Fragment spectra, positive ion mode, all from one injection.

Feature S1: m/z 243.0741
[128.0707]=100.0 <C6H10NO2+>
[98.9842]=68.8
[76.0396]=43.0 <C2H6NO2+>
[112.0506]=40.1
[145.0972]=28.6
[214.9404]=21.3
[188.9247]=20.7
[127.0392]=20.2 <C6H7O3+>
[82.0654]=19.1 <C5H8N+>
[70.0656]=15.4 <C4H8N+>
[109.0286]=14.3 <C6H5O2+>
[76.0218]=9.2
[162.0220]=9.1
[196.9298]=8.3
Assignment: [M+Na]+ of C11H12N2O3; best candidate, uncertain: Oxindolylalanine, NC(CC1C(=O)Nc2ccccc21)C(=O)O. This ion alone may not settle the call. Confidence 0.58. Observed at 0.3 min.

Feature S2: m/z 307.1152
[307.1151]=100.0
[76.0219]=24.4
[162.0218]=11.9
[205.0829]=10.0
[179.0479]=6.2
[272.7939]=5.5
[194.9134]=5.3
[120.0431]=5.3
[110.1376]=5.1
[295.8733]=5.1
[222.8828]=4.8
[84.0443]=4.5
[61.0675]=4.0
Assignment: Ion formula probably C14H20NaO6+. This ion alone may not settle the call. Observed at 3.0 min.

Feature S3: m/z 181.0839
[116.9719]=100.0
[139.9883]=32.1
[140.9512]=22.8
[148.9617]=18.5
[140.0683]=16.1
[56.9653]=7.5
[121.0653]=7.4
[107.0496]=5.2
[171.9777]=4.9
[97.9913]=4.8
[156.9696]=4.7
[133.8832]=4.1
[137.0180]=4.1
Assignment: Small ions: 107.0496 C7H7O+. No confident formula. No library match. Observed at 3.2 min.

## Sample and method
Source: Mus musculus
Mass spectrometer: Q Exactive
Preparation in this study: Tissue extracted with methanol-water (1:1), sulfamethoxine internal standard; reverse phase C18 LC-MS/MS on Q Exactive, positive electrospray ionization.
This injection: method: C18 reverse phase, positive ESI, Q Exactive; sex: female; material: uterus; extract: methanol-water (1:1)
Title: ABX 3D Mouse Plates 17-21
Keywords: Antibiotics, mouse models
MassIVE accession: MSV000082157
